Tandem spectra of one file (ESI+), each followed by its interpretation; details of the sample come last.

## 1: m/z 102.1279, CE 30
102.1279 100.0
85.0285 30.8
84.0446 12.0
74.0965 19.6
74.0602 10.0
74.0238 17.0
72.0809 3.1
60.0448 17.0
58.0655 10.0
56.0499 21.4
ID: C6H16N+; most likely C6H15N as [M+H]+. No structure assigned. The spectrum may be mixed. tR 742 s.

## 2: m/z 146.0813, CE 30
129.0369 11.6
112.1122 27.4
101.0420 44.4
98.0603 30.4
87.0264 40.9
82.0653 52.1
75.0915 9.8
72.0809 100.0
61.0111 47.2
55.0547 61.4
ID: C6H12NO3+; most likely C6H11NO3 as [M+H]+. No structure assigned. Likely class: Carboxylic acids and derivatives. The spectrum may be mixed. tR 742 s.
Peak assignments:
55.0547 C4H7+ (loss of C2H5NO3)
72.0809 C4H10N+ (loss of C2H2O3)
82.0653 C5H8N+ (loss of CH2O2 + H2O)
98.0603 C5H8NO+ (loss of CH4O2)
Structure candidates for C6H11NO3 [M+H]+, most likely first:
2-formamido-3-methylbutanoic acid, CC(C)C(NC=O)C(=O)O 0.07
3-amino-4-methyl-2-oxopentanoic acid, CC(C)C(N)C(=O)C(=O)O 0.05
N-Isobutyrylglycine, CC(C)C(=O)NCC(=O)O 0.04
other 0.84

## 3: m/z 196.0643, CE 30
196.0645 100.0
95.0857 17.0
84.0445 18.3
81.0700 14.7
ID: Likely MES, O=S(=O)(O)CCN1CCOCC1 (C6H13NO4S, [M+H]+). This scan alone may not settle the call. The spectrum may be mixed. tR 742 s.
Peak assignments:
81.0700 C6H9+
84.0445 C4H6NO+
196.0645 C6H14NO4S+ precursor
Structure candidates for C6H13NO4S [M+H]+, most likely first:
MES, O=S(=O)(O)CCN1CCOCC1 0.88
other 0.12

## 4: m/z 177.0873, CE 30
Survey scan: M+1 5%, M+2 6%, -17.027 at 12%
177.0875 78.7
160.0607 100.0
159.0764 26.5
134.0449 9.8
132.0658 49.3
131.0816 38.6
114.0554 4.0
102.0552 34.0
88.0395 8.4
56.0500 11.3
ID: Likely 2-[2-aminoethyl(carboxymethyl)amino]acetic acid, NCCN(CC(=O)O)CC(=O)O (C6H12N2O4, [M+H]+). Likely class: Carboxylic acids and derivatives. tR 743 s.
Peak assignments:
56.0500 C3H6N+
88.0395 C3H6NO2+ (loss of C3H7NO2)
102.0552 C4H8NO2+ (loss of C2H5NO2)
114.0554 C5H8NO2+ (loss of CH5NO2)
131.0816 C5H11N2O2+ (loss of CH2O2)
132.0658 C5H10NO3+ (loss of CH3NO)
134.0449 C4H8NO4+ (loss of C2H5N)
159.0764 C6H11N2O3+ (loss of H2O)
160.0607 C6H10NO4+ (loss of NH3)
177.0875 C6H13N2O4+ precursor
Structure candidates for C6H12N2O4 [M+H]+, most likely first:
2-[2-aminoethyl(carboxymethyl)amino]acetic acid, NCCN(CC(=O)O)CC(=O)O 0.71
Ethylenediaminediacetic acid, O=C(O)CNCCNCC(=O)O 0.04
other 0.25

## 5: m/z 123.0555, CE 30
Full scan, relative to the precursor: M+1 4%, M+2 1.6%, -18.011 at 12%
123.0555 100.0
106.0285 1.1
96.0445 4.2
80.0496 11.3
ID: Likely Nicotinamide, NC(=O)c1cccnc1 (C6H6N2O, [M+H]+). Likely class: Pyridines and derivatives. tR 743 s.
Peak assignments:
80.0496 C5H6N+ (loss of HNCO)
96.0445 C5H6NO+ (loss of HCN)
106.0285 C6H4NO+ (loss of NH3)
123.0555 C6H7N2O+ precursor
Structure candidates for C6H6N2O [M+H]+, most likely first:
Nicotinamide, NC(=O)c1cccnc1 0.75
other 0.25

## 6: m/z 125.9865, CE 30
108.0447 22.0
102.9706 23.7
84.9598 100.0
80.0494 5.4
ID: Likely calcium adduct ion: CaC3H4NO2+. tR 744 s.

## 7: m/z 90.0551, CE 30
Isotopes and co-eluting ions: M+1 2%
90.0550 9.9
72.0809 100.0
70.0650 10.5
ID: The ion is C3H8NO2+. Much of the strong signal is not assigned to this ion. tR 744 s.

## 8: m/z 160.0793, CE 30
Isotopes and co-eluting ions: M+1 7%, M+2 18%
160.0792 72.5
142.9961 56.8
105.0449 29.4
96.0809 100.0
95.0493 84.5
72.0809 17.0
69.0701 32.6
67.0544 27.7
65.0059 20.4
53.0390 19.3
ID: Tentatively 6-methylsulfinylhexanenitrile, C[S+]([O-])CCCCCC#N (C7H13NOS, [M+H]+). tR 744 s.
Peak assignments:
53.0390 C4H5+
65.0059 CH5OS+ (loss of C6H9N)
67.0544 C5H7+ (loss of C2H7NOS)
69.0701 C5H9+ (loss of C2H5NOS)
72.0809 C4H10N+ (loss of C3H4OS)
95.0493 C6H7O+ (loss of CH7NS)
96.0809 C6H10N+ (loss of CH4OS)
160.0792 C7H14NOS+ precursor
Structure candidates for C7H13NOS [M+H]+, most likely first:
6-methylsulfinylhexanenitrile, C[S+]([O-])CCCCCC#N 0.52
6-(methylthio)hexanenitrile oxide, CSCCCCCC#[N+][O-] 0.07
other 0.41

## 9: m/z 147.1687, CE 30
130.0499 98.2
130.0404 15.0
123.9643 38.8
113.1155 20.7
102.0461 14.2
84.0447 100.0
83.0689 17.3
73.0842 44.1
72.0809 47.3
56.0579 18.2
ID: The ion is C7H20N3+. What was isolated is the M+1 isotope of that ion. The spectrum may be mixed. tR 744 s.

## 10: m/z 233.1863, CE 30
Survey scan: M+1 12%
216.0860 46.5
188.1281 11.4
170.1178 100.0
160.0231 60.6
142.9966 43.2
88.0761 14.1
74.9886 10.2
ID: Tentative composition C11H25N2O3+. Much of the strong signal is not assigned to this ion. tR 744 s.

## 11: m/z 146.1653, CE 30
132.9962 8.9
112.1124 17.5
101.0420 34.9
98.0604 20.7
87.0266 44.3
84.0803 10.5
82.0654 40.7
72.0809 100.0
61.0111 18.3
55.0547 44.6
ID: Tentatively spermidine, NCCCCNCCCN (C7H19N3, [M+H]+). The spectrum may be mixed. tR 744 s.

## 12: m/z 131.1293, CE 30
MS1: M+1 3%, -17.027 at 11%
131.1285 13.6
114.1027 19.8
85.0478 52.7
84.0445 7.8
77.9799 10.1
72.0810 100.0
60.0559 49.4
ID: Tentatively Agmatine, N=C(N)NCCCCN (C5H14N4, [M+H]+). Likely class: Organonitrogen compounds. tR 745 s.
Peak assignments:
72.0810 C4H10N+ (loss of CH5N3)
114.1027 C5H12N3+ (loss of NH3)
131.1285 C5H15N4+ precursor
Structure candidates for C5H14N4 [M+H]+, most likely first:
Agmatine, N=C(N)NCCCCN 0.69
other 0.31

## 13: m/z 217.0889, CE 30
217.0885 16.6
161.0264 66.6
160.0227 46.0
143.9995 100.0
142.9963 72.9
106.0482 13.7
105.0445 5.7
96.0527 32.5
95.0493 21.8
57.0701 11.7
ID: Likely magnesium adduct ion: MgC4H16N3O4Na+. tR 745 s.

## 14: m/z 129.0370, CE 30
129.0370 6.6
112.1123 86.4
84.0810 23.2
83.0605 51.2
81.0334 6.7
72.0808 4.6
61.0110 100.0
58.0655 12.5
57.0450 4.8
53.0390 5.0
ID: By mass alone: 83.0605 C4H7N2+, 81.0334 C5H5O+. No confident formula. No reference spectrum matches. The spectrum may be mixed. tR 745 s.

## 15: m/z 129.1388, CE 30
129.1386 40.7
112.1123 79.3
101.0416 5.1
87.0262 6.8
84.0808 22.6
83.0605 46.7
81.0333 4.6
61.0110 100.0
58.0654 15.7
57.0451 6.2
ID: The ion is C7H17N2+. This scan alone may not settle the call. The spectrum may be mixed. tR 745 s.

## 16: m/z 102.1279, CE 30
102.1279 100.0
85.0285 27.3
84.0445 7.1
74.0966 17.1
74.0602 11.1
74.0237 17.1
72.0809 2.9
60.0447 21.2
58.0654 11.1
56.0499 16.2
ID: The ion is C6H16N+. The spectrum may be mixed. tR 746 s.

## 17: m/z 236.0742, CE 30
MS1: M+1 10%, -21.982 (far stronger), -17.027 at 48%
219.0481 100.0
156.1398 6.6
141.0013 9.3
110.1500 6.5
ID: Tentative composition C12H14NO2S+. tR 746 s.
Peak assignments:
141.0013 C6H5O2S+ (loss of C6H9N)
219.0481 C12H11O2S+ (loss of NH3)

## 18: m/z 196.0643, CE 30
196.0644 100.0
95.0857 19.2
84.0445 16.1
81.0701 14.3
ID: Tentative composition C6H14NO4S+. This scan alone may not settle the call. The spectrum may be mixed. tR 746 s.
Peak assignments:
81.0701 C6H9+
84.0445 C4H6NO+
196.0644 C6H14NO4S+ precursor

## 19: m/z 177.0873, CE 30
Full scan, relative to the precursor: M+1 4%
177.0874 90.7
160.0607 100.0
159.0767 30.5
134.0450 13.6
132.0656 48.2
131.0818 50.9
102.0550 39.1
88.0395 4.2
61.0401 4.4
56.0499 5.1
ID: Likely 2-[2-aminoethyl(carboxymethyl)amino]acetic acid, NCCN(CC(=O)O)CC(=O)O (C6H12N2O4, [M+H]+). Likely class: Carboxylic acids and derivatives. tR 747 s.
Peak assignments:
56.0499 C3H6N+
88.0395 C3H6NO2+ (loss of C3H7NO2)
102.0550 C4H8NO2+ (loss of C2H5NO2)
131.0818 C5H11N2O2+ (loss of CH2O2)
132.0656 C5H10NO3+ (loss of CH3NO)
134.0450 C4H8NO4+ (loss of C2H5N)
159.0767 C6H11N2O3+ (loss of H2O)
160.0607 C6H10NO4+ (loss of NH3)
177.0874 C6H13N2O4+ precursor
Structure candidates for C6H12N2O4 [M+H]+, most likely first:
2-[2-aminoethyl(carboxymethyl)amino]acetic acid, NCCN(CC(=O)O)CC(=O)O 0.71
Ethylenediaminediacetic acid, O=C(O)CNCCNCC(=O)O 0.04
other 0.25

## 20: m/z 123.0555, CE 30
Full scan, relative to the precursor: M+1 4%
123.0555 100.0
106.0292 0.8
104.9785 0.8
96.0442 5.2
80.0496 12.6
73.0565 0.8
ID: Likely Nicotinamide, NC(=O)c1cccnc1 (C6H6N2O, [M+H]+). tR 747 s.
Peak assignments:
80.0496 C5H6N+ (loss of HNCO)
96.0442 C5H6NO+ (loss of HCN)
106.0292 C6H4NO+ (loss of NH3)
123.0555 C6H7N2O+ precursor
Structure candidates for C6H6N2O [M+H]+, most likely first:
Nicotinamide, NC(=O)c1cccnc1 0.74
other 0.26

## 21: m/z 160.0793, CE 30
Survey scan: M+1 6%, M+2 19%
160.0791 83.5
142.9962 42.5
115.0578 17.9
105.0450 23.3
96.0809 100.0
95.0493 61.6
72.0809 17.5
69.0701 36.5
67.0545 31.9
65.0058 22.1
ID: Tentatively 6-methylsulfinylhexanenitrile, C[S+]([O-])CCCCCC#N (C7H13NOS, [M+H]+). tR 747 s.
Peak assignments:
65.0058 CH5OS+ (loss of C6H9N)
67.0545 C5H7+ (loss of C2H7NOS)
69.0701 C5H9+ (loss of C2H5NOS)
72.0809 C4H10N+ (loss of C3H4OS)
95.0493 C6H7O+ (loss of CH7NS)
96.0809 C6H10N+ (loss of CH4OS)
115.0578 C6H11S+ (loss of CH3NO)
160.0791 C7H14NOS+ precursor
Structure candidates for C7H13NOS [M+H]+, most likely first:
6-methylsulfinylhexanenitrile, C[S+]([O-])CCCCCC#N 0.51
6-(methylthio)hexanenitrile oxide, CSCCCCCC#[N+][O-] 0.07
other 0.42

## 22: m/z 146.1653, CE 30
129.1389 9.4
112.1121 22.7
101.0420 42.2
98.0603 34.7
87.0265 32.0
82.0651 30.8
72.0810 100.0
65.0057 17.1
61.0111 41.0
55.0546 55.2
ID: Tentatively spermidine, NCCCCNCCCN (C7H19N3, [M+H]+). Much of the strong signal is not assigned to this ion. The spectrum may be mixed. tR 748 s.

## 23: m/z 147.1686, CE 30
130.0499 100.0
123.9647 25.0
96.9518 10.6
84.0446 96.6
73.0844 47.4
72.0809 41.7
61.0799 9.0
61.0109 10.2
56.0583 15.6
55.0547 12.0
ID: The ion is C7H20N3+. What was isolated is the M+1 isotope of that ion. The spectrum may be mixed. tR 748 s.

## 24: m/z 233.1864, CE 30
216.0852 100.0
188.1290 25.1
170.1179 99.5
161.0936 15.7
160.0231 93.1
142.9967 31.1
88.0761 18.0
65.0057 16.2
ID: Tentative composition C11H25N2O3+. Much of the strong signal is not assigned to this ion. The spectrum may be mixed. tR 748 s.

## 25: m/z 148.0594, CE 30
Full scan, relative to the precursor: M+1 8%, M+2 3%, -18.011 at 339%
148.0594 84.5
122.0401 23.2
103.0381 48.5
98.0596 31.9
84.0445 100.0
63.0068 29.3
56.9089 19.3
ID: Neutral losses: CH3NO to 103.0381, CH2O2 + H2O to 84.0445. By mass alone: 84.0445 C4H6NO+. Possible markers: 84.0445 (glutamate or glutamine fragment). No confident formula. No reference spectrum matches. tR 748 s.

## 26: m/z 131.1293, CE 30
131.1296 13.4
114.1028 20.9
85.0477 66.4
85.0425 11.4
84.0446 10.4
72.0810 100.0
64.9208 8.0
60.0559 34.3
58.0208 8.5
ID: Tentatively Agmatine, N=C(N)NCCCCN (C5H14N4, [M+H]+). Likely class: Organonitrogen compounds. tR 748 s.
Peak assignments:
72.0810 C4H10N+ (loss of CH5N3)
114.1028 C5H12N3+ (loss of NH3)
131.1296 C5H15N4+ precursor
Structure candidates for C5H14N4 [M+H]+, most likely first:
Agmatine, N=C(N)NCCCCN 0.69
other 0.31

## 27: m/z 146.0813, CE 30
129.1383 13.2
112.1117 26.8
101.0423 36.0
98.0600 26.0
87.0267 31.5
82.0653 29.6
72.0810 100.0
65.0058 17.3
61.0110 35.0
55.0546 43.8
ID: C6H12NO3+; most likely C6H11NO3 as [M+H]+. No structure assigned. The spectrum may be mixed. tR 749 s.
Peak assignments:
55.0546 C4H7+ (loss of C2H5NO3)
72.0810 C4H10N+ (loss of C2H2O3)
82.0653 C5H8N+ (loss of CH2O2 + H2O)
98.0600 C5H8NO+ (loss of CH4O2)
Structure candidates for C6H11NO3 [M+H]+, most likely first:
2-formamido-3-methylbutanoic acid, CC(C)C(NC=O)C(=O)O 0.07
3-amino-4-methyl-2-oxopentanoic acid, CC(C)C(N)C(=O)C(=O)O 0.05
N-Isobutyrylglycine, CC(C)C(=O)NCC(=O)O 0.04
other 0.84

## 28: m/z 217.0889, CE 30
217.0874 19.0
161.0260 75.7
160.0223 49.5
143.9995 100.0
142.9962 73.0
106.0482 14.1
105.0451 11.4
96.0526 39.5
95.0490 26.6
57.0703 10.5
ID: Likely magnesium adduct ion: MgC4H16N3O4Na+. tR 749 s.

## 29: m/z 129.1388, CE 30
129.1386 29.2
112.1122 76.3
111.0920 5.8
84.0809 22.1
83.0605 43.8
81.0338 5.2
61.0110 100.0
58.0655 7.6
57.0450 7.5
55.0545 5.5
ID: The ion is C7H17N2+. This scan alone may not settle the call. The spectrum may be mixed. tR 749 s.

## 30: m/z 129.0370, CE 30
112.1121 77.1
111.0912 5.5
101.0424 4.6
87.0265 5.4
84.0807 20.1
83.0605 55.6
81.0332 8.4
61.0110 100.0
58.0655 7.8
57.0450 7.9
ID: By mass alone: 83.0605 C4H7N2+, 81.0332 C5H5O+, 57.0450 C2H5N2+. No confident formula. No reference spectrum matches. The spectrum may be mixed. tR 749 s.

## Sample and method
Organism or sample type: Arabidopsis thaliana
Acquired on: Thermo Q Exactive HF hybrid Orbitrap
Run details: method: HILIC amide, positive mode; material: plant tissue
Title: Arabidopsis Nit1 knockout metabolomics
